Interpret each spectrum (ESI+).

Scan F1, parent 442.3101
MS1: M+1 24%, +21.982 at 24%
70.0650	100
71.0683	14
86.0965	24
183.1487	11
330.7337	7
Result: Tentative formulas, best first: C31H40NO+ (score 0.60, explains 61%). Top candidate: [M+H]+ of C31H39NO. Under C31H40NO+: fragment formulas: 86.0965 C5H12N+, 70.0650 C4H8N+. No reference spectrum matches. RT = 1.3 min Collision energy 50.

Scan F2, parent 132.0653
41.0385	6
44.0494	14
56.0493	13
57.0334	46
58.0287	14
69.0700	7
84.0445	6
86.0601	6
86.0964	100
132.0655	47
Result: Ion formula C5H10NO3+; adduct and structure open. The spectrum may be mixed. RT = 1.3 min Collision energy 50.

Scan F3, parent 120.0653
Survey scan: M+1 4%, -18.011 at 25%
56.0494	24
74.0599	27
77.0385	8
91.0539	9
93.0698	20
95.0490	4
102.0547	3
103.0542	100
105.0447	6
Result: Ion formula C4H10NO3+; adduct and structure open. RT = 1.3 min Collision energy 50.

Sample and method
Source: Escherichia coli
Acquired on: Thermo Orbitrap Exploris 240
This injection: strain: clinical isolate; dose: 4x MIC; material: culture supernatant; time: 4 h
Dataset: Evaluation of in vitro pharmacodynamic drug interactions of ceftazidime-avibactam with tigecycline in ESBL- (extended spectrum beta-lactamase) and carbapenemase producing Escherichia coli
